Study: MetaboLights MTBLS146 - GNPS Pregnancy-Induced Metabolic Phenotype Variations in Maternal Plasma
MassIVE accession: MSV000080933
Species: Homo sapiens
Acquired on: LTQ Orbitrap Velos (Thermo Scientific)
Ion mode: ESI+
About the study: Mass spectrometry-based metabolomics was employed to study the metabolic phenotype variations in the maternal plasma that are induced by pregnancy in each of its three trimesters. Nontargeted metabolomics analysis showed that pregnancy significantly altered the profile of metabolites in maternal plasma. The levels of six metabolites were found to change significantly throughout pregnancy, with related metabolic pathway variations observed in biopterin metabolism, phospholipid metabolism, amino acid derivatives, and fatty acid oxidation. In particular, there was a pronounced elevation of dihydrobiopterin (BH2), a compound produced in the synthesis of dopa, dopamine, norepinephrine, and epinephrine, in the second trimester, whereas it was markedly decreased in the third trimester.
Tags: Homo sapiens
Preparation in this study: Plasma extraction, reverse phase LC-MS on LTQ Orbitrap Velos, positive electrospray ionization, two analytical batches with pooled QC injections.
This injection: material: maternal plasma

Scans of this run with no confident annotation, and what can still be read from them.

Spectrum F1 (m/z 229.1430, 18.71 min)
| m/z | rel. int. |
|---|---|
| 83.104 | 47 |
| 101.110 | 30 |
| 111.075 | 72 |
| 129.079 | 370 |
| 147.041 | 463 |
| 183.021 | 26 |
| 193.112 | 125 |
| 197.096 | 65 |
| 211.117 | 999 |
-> Ion formula probably C12H21O4+. This scan alone may not settle the call. Much of the strong signal is not assigned to this ion.

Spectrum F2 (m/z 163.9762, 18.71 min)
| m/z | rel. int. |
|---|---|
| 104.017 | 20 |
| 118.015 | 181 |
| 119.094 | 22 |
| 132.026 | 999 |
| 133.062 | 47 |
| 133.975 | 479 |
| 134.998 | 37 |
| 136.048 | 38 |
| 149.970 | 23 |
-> Reads as inorganic or metal-containing ion. This scan alone may not settle the call. Confidence 0.77.

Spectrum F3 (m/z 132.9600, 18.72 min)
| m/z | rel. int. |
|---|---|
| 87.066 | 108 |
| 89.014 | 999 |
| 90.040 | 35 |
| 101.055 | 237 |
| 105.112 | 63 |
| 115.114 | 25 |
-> Reads as inorganic or metal-containing ion. This scan alone may not settle the call. Confidence 0.78.

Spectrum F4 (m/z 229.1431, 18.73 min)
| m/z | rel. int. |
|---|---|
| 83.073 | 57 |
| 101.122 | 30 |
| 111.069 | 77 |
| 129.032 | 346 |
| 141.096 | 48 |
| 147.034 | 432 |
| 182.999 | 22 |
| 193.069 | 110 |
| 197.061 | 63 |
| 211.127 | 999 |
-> Composition C12H21O4+; not identified further. This scan alone may not settle the call. Much of the strong signal is not assigned to this ion.

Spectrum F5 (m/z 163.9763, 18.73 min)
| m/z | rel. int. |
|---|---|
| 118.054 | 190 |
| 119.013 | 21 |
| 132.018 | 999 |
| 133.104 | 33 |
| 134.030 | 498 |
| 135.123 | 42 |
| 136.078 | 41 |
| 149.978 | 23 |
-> Reads as inorganic or metal-containing ion. This scan alone may not settle the call. Confidence 0.78.

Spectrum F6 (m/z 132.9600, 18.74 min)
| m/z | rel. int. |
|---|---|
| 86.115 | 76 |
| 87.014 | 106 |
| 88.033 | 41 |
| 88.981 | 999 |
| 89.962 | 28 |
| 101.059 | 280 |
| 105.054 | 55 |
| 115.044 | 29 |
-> Reads as inorganic or metal-containing ion. This scan alone may not settle the call. Confidence 0.78.

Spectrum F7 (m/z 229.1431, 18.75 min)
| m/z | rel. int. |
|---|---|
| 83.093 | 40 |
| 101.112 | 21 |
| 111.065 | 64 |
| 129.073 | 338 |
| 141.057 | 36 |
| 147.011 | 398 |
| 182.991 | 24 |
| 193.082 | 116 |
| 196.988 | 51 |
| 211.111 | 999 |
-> Composition C12H21O4+; not identified further. This scan alone may not settle the call. Much of the strong signal is not assigned to this ion.

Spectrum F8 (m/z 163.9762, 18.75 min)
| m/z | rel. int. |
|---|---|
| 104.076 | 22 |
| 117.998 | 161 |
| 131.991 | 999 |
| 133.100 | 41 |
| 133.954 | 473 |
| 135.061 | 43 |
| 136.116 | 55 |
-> Reads as inorganic or metal-containing ion. This scan alone may not settle the call. Confidence 0.78.

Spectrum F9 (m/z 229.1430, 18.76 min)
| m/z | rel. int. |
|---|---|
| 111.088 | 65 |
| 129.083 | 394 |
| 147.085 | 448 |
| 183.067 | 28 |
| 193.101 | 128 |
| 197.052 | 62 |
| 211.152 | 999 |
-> Ion formula probably C12H21O4+. This scan alone may not settle the call. Much of the strong signal is not assigned to this ion.

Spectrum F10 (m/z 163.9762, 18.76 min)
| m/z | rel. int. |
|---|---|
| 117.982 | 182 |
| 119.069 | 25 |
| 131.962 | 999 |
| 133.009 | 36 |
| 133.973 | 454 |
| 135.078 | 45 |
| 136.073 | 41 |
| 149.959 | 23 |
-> Reads as inorganic or metal-containing ion. This scan alone may not settle the call. Confidence 0.70.

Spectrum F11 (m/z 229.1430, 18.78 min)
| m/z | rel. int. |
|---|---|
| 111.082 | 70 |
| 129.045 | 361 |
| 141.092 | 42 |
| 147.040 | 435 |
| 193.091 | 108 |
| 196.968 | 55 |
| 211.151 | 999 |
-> Ion formula probably C12H21O4+. This scan alone may not settle the call. Much of the strong signal is not assigned to this ion.

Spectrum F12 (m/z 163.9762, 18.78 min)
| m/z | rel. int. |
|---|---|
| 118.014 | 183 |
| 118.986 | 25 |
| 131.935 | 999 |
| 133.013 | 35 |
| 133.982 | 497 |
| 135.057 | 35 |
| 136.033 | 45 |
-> Reads as inorganic or metal-containing ion. This scan alone may not settle the call. Confidence 0.68.

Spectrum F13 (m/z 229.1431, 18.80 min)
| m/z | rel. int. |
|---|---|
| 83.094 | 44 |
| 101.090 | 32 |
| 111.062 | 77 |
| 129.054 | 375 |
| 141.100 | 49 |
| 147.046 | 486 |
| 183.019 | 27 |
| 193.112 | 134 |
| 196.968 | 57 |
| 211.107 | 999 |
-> Ion formula probably C12H21O4+. This scan alone may not settle the call. Much of the strong signal is not assigned to this ion.

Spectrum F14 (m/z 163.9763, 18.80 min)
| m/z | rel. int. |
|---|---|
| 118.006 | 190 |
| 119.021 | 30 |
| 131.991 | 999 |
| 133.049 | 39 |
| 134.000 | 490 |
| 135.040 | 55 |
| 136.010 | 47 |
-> Reads as inorganic or metal-containing ion. This scan alone may not settle the call. Confidence 0.76.

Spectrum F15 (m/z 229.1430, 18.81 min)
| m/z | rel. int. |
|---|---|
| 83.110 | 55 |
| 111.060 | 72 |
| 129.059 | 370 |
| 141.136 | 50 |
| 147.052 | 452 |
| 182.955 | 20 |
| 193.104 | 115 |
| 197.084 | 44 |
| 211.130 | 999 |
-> Likely formula C12H20O4 ([M+H]+, ion C12H21O4+).

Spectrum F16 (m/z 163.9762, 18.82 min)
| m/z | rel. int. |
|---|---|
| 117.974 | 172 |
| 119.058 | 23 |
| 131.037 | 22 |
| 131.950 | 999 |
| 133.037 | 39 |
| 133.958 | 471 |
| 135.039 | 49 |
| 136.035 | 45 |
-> Reads as inorganic or metal-containing ion. This scan alone may not settle the call. Confidence 0.72.

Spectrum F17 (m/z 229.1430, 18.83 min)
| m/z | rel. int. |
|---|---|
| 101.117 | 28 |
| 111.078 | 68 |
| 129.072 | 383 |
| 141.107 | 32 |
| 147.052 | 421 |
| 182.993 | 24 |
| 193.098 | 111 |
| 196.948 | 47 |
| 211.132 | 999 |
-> Ion formula probably C12H21O4+. This scan alone may not settle the call. Confidence 0.85.

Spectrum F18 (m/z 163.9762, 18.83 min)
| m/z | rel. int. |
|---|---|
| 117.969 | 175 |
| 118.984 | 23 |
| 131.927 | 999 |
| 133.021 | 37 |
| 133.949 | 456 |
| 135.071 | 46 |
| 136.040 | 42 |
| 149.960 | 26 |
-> Reads as inorganic or metal-containing ion. This scan alone may not settle the call. Confidence 0.70.

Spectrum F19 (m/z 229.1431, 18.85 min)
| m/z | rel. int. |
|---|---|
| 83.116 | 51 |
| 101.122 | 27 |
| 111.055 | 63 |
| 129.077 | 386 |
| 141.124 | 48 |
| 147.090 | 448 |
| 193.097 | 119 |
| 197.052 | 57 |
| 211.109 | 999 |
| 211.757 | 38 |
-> Ion formula probably C12H21O4+. This scan alone may not settle the call. Much of the strong signal is not assigned to this ion.

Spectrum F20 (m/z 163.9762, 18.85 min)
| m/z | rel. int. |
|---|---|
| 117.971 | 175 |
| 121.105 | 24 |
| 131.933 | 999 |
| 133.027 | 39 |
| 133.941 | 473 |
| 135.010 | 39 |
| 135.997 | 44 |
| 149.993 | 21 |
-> Reads as inorganic or metal-containing ion. This scan alone may not settle the call. Confidence 0.76.

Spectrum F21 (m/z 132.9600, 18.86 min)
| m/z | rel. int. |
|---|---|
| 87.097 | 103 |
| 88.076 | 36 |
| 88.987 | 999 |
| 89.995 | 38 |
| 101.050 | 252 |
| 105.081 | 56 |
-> Reads as inorganic or metal-containing ion. This scan alone may not settle the call. Confidence 0.78.

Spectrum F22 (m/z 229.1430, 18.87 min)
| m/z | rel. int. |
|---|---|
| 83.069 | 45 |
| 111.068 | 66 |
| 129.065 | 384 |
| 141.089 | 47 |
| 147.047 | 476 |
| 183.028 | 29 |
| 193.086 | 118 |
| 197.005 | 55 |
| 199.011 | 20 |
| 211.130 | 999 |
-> Ion formula probably C12H21O4+. This scan alone may not settle the call.

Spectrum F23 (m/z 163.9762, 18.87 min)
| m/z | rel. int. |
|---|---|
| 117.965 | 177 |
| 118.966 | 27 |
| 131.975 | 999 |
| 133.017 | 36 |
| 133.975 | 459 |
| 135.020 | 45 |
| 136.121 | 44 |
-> Reads as inorganic or metal-containing ion. This scan alone may not settle the call. Confidence 0.75.

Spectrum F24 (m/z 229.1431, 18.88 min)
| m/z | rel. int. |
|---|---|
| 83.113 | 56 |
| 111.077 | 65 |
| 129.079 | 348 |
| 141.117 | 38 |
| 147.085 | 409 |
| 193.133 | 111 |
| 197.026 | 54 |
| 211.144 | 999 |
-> Ion formula probably C12H21O4+. This scan alone may not settle the call. Much of the strong signal is not assigned to this ion.

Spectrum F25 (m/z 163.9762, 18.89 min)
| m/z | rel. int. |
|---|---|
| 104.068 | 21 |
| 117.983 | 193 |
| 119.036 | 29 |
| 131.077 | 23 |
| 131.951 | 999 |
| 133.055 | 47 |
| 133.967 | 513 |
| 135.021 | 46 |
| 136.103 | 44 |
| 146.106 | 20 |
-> Reads as inorganic or metal-containing ion. This scan alone may not settle the call. Confidence 0.72.

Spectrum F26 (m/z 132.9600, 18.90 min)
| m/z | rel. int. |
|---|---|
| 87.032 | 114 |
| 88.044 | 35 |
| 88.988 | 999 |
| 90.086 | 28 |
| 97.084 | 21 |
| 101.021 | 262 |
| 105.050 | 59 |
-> Reads as inorganic or metal-containing ion. This scan alone may not settle the call. Confidence 0.78.

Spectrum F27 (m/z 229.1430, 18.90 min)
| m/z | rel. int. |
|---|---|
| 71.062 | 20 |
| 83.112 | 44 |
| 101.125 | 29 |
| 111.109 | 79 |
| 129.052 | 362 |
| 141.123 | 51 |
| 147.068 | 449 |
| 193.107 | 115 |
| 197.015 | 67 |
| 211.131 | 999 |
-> Ion formula probably C12H21O4+. This scan alone may not settle the call. Confidence 0.85.

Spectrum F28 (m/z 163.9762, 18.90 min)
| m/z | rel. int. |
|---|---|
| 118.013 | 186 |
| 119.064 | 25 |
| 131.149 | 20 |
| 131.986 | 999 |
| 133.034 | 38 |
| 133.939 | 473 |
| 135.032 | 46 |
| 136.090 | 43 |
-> Reads as nickel adduct ion (NiC7H6O+). This scan alone may not settle the call. Confidence 0.67.

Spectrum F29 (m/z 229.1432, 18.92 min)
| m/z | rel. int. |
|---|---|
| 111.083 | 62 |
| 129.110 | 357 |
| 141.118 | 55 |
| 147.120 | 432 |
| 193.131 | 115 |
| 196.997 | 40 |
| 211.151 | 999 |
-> Ion formula probably C12H21O4+. This scan alone may not settle the call. Much of the strong signal is not assigned to this ion.

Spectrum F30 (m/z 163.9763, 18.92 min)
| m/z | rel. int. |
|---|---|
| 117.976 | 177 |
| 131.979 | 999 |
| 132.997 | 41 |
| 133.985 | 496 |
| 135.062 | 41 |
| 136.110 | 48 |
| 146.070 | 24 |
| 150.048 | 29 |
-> Reads as inorganic or metal-containing ion. This scan alone may not settle the call. Confidence 0.67.
